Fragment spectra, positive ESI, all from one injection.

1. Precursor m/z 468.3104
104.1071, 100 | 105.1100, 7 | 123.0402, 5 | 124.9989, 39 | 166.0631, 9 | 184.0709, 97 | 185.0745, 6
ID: Ion formula C22H47NO7P+; adduct and structure open. This scan alone may not settle the call. Observed at 2131 s.

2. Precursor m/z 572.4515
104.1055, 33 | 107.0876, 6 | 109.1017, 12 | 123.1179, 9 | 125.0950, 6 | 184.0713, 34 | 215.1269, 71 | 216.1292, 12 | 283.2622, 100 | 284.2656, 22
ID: Low-mass fragments fit 123.1179 C9H15+, 109.1017 C8H13+. Observed at 2083 s.

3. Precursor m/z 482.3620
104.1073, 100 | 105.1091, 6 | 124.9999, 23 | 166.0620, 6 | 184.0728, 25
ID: Likely the lipid LPC O-16:0 (C24H52NO6P, [M+H]+). Observed at 2059 s.
Assigned peaks: 104.1073: C5H14NO+; 124.9999: C2H6O4P+; 184.0728: C5H15NO4P+

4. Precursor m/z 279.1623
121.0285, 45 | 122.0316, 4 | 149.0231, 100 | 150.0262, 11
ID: Ranked ion formulas (unconfirmed): C13H27O4S+ 0.61. The first would be C13H26O4S as [M+H]+. Observed at 2122 s.

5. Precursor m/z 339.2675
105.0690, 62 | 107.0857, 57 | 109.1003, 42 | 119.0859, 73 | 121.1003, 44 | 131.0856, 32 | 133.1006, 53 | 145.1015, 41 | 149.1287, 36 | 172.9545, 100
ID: Low-mass fragments fit 149.1287 C6H17N2O2+, 145.1015 C11H13+, 133.1006 C10H13+, 131.0856 C10H11+, 119.0859 C9H11+, 107.0857 C8H11+. Observed at 2065 s.

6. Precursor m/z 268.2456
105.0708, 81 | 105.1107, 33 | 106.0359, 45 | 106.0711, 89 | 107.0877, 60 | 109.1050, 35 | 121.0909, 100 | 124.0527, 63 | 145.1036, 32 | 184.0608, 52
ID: Unknown. Observed at 2136 s.

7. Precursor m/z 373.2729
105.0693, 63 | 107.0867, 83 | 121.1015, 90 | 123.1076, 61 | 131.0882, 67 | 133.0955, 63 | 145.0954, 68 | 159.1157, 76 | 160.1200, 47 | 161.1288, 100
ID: Low-mass fragments fit 161.1288 C7H17N2O2+, 121.1015 C9H13+, 105.0693 C8H9+. Observed at 1985 s.

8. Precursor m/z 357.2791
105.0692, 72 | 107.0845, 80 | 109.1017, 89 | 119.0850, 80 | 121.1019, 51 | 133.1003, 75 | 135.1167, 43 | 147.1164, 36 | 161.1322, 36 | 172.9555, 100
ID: Low-mass fragments fit 161.1322 C12H17+, 147.1164 C11H15+, 135.1167 C10H15+, 121.1019 C9H13+, 119.0850 C9H11+, 109.1017 C8H13+. Observed at 2071 s.

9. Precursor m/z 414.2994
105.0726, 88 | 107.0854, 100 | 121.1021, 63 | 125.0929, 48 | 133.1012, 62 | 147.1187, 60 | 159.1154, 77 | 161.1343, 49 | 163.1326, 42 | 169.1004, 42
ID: Best ion formula, uncertain: C26H40NO3+. This scan alone may not settle the call. Much of the strong signal is not assigned to this ion. Observed at 2000 s.

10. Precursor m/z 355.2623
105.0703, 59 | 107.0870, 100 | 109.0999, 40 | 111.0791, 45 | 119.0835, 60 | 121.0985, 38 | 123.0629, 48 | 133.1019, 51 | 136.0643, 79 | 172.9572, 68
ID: Low-mass fragments fit 133.1019 C10H13+, 105.0703 C8H9+. Observed at 2001 s.

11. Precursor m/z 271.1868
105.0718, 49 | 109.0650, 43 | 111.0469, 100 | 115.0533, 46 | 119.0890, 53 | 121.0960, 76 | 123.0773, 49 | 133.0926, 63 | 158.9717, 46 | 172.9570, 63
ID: No confident match or formula. Observed at 1977 s.

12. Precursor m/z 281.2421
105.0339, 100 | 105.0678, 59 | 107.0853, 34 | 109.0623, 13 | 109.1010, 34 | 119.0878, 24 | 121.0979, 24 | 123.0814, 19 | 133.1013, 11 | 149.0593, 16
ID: Not annotated. Observed at 2063 s.

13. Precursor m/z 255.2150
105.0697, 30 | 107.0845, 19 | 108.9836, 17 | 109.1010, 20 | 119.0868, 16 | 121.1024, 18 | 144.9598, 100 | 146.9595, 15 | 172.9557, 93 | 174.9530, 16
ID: Low-mass fragments fit 109.1010 C8H13+. Observed at 2011 s.

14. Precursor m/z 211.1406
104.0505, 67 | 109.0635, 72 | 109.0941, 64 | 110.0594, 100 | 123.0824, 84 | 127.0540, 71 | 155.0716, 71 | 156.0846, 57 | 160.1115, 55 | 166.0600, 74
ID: Unassigned. Observed at 1983 s.

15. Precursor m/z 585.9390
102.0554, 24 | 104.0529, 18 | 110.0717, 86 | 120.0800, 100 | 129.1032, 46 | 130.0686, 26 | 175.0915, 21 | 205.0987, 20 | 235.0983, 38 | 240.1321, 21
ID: Low-mass fragments fit 129.1032 C6H13N2O+, 102.0554 C4H8NO2+. Observed at 1990 s.

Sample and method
Listed for the study as a whole: rat, mouse
MS platform: 6530 QTOF/MS
Preparation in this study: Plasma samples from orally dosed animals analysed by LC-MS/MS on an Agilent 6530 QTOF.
Time: 1 h
Material: plasma
Title: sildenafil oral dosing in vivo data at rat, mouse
Keywords: sildenafil, in vivo, oral dosing, rat, mouse
